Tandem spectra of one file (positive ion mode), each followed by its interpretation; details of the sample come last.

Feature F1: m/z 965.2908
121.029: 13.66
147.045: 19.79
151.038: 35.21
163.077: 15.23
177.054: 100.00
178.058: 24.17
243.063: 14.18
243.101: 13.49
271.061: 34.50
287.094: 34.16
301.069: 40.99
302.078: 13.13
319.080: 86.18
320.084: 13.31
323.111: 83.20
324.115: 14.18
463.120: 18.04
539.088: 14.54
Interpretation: Best ion formula, uncertain: C44H53O24+. Estimated probability 0.59. Eluted at 310 s.
Peaks:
539.088: C19H23O18+
463.120: C29H19O6+
323.111: C16H19O7+
319.080: C16H15O7+
302.078: C16H14O6+•
271.061: C15H11O5+
243.101: C15H15O3+
177.054: C10H9O3+
151.038: C8H7O3+
121.029: C7H5O2+
Structure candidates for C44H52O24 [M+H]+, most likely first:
COc1ccc(C=CC(=O)OC2C(C)OC(OCC3OC(OC4=Cc5c(cc(O)cc5OC5OC(CO)C(O)C(O)C5O)OC4c4cc(O)c(O)c(OC)c4)C(O)C(O)C3O)C(O)C2O)cc1O (0.16)
COc1cc(C=CC(=O)OC2C(C)OC(OCC3OC(OC4=Cc5c(cc(O)cc5OC5OC(CO)C(O)C(O)C5O)OC4c4cc(O)c(O)c(OC)c4)C(O)C(O)C3O)C(O)C2O)ccc1O (0.13)
COc1cc(C=CC(=O)OC2C(C)OC(OCC3OC(OC4=C(c5cc(O)c(O)c(OC)c5)OC5=CC(O)C=C(OC6OC(CO)C(O)C(O)C6O)C5=C4)C(O)C(O)C3O)C(O)C2O)ccc1O (0.06)
COc1cc(C=CC(=O)O)ccc1OC1C(C)OC(OCC2OC(OC3=C(c4cc(O)c(O)c(OC)c4)Oc4cc(O)cc(OC5OC(CO)C(O)C(O)C5O)c4C3)C(O)C(O)C2O)C(O)C1O (0.05)
COc1ccc(C=CC(=O)OCC2OC(OC3=Cc4c(cc(O)cc4OC4OC(CO)C(O)C(O)C4O)OC3c3ccc(O)c(OC)c3)C(OC3OC(CO)C(O)C(O)C3O)C(O)C2O)cc1O (0.04)
other (0.56)

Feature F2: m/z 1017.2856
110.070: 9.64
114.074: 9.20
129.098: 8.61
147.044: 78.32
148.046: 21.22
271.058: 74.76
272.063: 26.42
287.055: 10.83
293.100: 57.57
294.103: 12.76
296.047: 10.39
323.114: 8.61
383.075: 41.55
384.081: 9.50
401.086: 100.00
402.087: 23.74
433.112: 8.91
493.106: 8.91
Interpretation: Best ion formula, uncertain: C47H53O25+. Estimated probability 0.66. Eluted at 312 s.
Peaks:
433.112: C21H21O10+
401.086: C20H17O9+
383.075: C20H15O8+
323.114: C16H19O7+
287.055: C15H11O6+
147.044: C9H7O2+

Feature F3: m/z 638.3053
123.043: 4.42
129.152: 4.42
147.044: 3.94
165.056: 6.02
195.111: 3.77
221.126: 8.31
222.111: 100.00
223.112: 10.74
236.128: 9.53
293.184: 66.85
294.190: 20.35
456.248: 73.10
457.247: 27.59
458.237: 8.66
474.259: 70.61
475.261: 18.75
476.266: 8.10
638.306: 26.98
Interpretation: Tentatively O=C(CCc1ccc(O)c(O)c1)NCCCCN(CCCNC(=O)CCc1ccc(O)c(O)c1)C(=O)CCc1ccc(O)c(O)c1 (C34H43N3O9, [M+H]+). Estimated probability 0.58. Eluted at 321 s.
Peaks:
638.306: precursor
474.259: C25H36N3O6+ (loss of C9H8O3)
458.237: C22H36NO9+ (loss of C12H8N2)
457.247: C29H33N2O3+ (loss of C5H11NO6)
456.248: C25H34N3O5+ (loss of C9H10O4)
236.128: C13H18NO3+
165.056: C9H9O3+
Structure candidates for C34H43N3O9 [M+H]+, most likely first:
O=C(CCc1ccc(O)c(O)c1)NCCCCN(CCCNC(=O)CCc1ccc(O)c(O)c1)C(=O)CCc1ccc(O)c(O)c1 (0.58)
other (0.42)

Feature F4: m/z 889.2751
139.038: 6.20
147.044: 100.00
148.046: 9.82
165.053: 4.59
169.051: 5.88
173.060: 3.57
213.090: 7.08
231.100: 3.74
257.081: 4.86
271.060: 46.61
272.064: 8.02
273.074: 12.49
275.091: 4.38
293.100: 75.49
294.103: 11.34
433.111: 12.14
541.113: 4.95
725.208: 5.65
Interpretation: Best ion formula, uncertain: C42H49O21+. Another ion of the same compound would help confirm this. Estimated probability 0.52. Eluted at 322 s.
Peaks:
725.208: C36H37O16+ (loss of C6H12O5)
433.111: C21H21O10+
293.100: C15H17O6+
275.091: C15H15O5+
271.060: C15H11O5+
257.081: C15H13O4+
213.090: C14H13O2+
147.044: C9H7O2+
139.038: C7H7O3+

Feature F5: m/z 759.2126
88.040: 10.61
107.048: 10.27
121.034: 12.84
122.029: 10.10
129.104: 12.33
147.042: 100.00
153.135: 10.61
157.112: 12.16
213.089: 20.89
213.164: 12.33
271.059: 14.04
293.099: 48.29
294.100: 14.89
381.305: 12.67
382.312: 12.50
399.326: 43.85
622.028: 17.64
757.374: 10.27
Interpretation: Low-mass fragments fit 88.040 C3H6NO2+. Eluted at 328 s.

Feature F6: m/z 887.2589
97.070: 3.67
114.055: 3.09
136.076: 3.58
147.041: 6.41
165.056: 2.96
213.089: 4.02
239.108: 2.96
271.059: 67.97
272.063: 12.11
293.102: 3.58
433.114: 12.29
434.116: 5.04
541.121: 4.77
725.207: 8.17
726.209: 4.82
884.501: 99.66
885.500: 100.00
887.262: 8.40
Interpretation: Ion formula C42H47O21+; adduct and structure open. Some main peaks are unassigned, so the spectrum may be mixed. Eluted at 333 s.

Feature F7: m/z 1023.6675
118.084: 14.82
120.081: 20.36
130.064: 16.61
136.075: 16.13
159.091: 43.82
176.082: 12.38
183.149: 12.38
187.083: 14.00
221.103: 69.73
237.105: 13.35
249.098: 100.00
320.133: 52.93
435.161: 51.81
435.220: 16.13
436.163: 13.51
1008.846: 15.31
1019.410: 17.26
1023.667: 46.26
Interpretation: Low-mass fragments fit 159.091 C10H11N2+, 120.081 C8H10N+. Often a marker: 159.091 (tryptophan immonium), 120.081 (phenylalanine immonium); isomers are possible. Eluted at 340 s.

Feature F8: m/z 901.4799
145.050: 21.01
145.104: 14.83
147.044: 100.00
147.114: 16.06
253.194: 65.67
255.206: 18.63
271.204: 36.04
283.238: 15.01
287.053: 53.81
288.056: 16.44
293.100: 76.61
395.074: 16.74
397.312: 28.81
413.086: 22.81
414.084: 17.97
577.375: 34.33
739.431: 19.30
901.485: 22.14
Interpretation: Ion formula C45H73O18+; adduct and structure open. This scan alone may not settle the call. Eluted at 340 s.

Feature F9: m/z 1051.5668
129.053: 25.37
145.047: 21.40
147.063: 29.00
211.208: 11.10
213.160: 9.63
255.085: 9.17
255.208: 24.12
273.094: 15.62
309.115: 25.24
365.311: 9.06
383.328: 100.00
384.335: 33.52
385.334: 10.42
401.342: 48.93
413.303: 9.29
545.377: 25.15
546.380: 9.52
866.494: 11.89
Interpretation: Ion formula C51H87O22+; adduct and structure open. This scan alone may not settle the call. Eluted at 345 s.

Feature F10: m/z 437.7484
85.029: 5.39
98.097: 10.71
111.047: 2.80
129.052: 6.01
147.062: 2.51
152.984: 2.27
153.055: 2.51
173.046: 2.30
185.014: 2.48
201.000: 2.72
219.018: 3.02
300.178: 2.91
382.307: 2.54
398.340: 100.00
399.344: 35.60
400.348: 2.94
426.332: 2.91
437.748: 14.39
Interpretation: Low-mass fragments fit 98.097 C6H12N+, 85.029 C4H5O2+. Eluted at 350 s.

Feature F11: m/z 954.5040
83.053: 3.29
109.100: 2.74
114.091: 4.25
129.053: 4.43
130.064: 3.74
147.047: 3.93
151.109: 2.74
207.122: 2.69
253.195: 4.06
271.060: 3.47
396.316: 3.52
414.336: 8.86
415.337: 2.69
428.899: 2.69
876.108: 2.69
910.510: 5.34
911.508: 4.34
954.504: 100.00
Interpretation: Ion formula C48H76NO18+; adduct and structure open. This scan alone may not settle the call. Eluted at 355 s.

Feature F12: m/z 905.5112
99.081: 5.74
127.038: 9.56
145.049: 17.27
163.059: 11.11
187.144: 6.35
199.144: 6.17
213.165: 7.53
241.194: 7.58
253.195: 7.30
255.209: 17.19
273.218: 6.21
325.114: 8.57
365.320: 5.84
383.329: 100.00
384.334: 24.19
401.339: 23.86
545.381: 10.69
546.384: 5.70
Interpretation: Ion C45H77O18+, likely [M+H]+ of C45H76O18; structure open. Class: Steroids and steroid derivatives. Estimated probability 0.78. Eluted at 357 s.
Peaks:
545.381: C33H53O6+
383.329: C27H43O+
365.320: C27H41+
325.114: C12H21O10+
253.195: C19H25+
213.165: C16H21+
145.049: C6H9O4+
127.038: C6H7O3+
99.081: C6H11O+

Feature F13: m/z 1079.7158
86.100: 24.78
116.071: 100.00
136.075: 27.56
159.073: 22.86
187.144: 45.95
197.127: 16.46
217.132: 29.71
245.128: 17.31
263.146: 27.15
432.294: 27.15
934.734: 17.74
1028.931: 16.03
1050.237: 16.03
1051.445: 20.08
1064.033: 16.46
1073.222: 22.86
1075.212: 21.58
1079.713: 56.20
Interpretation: Low-mass fragments fit 116.071 C5H10NO2+. Eluted at 362 s.

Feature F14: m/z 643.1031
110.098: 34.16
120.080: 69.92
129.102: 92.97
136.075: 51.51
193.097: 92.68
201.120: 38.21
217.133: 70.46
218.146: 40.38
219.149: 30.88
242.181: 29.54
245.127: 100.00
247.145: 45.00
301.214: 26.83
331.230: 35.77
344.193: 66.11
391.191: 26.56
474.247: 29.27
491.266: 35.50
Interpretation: No annotation. Eluted at 364 s.

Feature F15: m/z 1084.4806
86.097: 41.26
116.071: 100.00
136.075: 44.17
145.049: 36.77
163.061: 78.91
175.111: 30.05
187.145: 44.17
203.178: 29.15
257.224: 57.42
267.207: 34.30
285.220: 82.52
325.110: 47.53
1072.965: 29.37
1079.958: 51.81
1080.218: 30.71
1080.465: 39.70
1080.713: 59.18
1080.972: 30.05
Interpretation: Low-mass fragments fit 116.071 C5H10NO2+, 86.097 C5H12N+. Often a marker: 86.097 (leucine or isoleucine immonium); isomers are possible. Eluted at 370 s.

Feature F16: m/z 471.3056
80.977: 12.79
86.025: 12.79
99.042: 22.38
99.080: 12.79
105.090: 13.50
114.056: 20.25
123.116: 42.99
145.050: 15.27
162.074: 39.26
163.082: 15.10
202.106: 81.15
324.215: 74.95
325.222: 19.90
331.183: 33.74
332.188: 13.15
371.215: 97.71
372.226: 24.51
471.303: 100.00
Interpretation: Low-mass fragments fit 123.116 C9H15+, 105.090 C5H13O2+. Eluted at 382 s.

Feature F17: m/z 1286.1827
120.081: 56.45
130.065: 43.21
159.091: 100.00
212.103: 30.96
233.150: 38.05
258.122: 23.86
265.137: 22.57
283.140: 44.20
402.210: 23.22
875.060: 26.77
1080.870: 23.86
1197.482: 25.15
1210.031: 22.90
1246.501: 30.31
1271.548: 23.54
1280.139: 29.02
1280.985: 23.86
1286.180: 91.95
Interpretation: Low-mass fragments fit 159.091 C10H11N2+, 130.065 C9H8N+, 120.081 C8H10N+. Often a marker: 159.091 (tryptophan immonium), 130.065 (indole methylene), 120.081 (phenylalanine immonium); isomers are possible. Eluted at 387 s.

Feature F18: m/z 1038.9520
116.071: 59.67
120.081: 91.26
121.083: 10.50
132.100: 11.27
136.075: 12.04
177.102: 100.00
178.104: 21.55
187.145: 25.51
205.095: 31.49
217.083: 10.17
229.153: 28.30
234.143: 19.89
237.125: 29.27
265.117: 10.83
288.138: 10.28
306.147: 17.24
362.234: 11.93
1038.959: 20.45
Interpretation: Low-mass fragments fit 120.081 C8H10N+, 116.071 C5H10NO2+. Often a marker: 120.081 (phenylalanine immonium); isomers are possible. Eluted at 397 s.

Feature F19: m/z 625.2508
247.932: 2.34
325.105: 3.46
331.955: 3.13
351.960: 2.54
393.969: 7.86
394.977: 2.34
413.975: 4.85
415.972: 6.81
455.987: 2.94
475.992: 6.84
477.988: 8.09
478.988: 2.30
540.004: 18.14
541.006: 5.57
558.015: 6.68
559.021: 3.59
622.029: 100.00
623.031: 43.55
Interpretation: Best ion formula, uncertain: C36H37N2O8+. Some main peaks are unassigned, so the spectrum may be mixed. Eluted at 412 s.

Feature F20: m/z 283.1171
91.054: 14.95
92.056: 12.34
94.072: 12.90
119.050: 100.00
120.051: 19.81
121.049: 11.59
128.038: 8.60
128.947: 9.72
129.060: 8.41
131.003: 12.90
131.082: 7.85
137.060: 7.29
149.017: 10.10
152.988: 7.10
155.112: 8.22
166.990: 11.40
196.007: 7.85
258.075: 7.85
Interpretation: Best ion formula, uncertain: C14H19O6+. Estimated probability 0.56. Eluted at 424 s.
Peaks:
137.060: C8H9O2+ (loss of C6H10O4)
121.049: C4H9O4+ (loss of C10H10O2)
119.050: C8H7O+ (loss of C6H12O5)
91.054: C7H7+ (loss of C7H12O6)

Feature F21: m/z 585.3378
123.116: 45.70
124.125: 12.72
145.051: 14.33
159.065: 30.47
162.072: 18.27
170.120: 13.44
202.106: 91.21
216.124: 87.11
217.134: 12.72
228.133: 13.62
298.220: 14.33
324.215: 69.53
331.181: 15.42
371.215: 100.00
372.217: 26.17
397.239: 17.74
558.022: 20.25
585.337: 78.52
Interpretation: Low-mass fragments fit 123.116 C9H15+. Eluted at 429 s.

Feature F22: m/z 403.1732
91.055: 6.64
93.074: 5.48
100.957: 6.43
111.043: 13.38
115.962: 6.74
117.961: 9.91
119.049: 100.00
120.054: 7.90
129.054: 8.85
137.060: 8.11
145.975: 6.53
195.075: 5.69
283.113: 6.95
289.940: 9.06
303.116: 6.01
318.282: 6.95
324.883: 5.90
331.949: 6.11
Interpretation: Ion C22H27O7+, likely [M+H]+ of C22H26O7; structure open. This scan alone may not settle the call. Estimated probability 0.75. Eluted at 434 s.
Peaks:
283.113: C21H15O+ (loss of CH12O6)
137.060: C8H9O2+
129.054: C6H9O3+
119.049: C8H7O+

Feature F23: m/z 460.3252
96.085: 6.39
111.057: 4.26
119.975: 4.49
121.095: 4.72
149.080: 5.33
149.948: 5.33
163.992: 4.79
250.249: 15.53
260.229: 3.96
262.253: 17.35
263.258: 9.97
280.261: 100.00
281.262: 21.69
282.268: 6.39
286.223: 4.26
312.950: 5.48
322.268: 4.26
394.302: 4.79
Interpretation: Best ion formula, uncertain: C24H46NO7+. Eluted at 440 s.

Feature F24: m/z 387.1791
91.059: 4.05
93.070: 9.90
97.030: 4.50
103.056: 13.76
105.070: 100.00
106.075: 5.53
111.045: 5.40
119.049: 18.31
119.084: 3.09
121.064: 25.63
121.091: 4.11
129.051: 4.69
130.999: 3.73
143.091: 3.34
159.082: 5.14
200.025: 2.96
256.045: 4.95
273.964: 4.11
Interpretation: Ion C22H27O6+, likely [M+H]+ of C22H26O6; structure open. This scan alone may not settle the call. Estimated probability 0.77. Eluted at 442 s.
Peaks:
119.049: C8H7O+
111.045: C6H7O2+
105.070: C8H9+
93.070: C7H9+
Structure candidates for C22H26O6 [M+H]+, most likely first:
Cc1ccc(C2OC3COC(c4ccc(C)cc4)OC3C(C(O)CO)O2)cc1 (0.28)
Cc1ccc(C2OC3COC(c4ccccc4C)OC3C(C(O)CO)O2)cc1 (0.06)
Cc1cccc(C2OC3COC(c4cccc(C)c4)OC3C(C(O)CO)O2)c1 (0.04)
Cc1ccccc1C1OC2COC(c3ccccc3C)OC2C(C(O)CO)O1 (0.04)
other (0.58)

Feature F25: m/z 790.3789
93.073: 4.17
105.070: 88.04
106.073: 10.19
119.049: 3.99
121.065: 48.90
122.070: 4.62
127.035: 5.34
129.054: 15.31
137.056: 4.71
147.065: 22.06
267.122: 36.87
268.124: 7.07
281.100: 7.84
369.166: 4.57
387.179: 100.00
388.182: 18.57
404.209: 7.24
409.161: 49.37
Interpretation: Best ion formula, uncertain: C44H56NO12+. Another ion of the same compound would help confirm this. Estimated probability 0.68. Eluted at 445 s.
Peaks:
409.161: C31H21O+
387.179: C22H27O6+
369.166: C29H21+
267.122: C14H19O5+
147.065: C6H11O4+
129.054: C6H9O3+
121.065: C8H9O+
105.070: C8H9+

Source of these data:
Species: Solanum tuberosum
Instrument: maXis Impact
Flesh color: Red
Strain: Mountain Rose
Treatment: raw (unprocessed)
Material: potato tuber
Method: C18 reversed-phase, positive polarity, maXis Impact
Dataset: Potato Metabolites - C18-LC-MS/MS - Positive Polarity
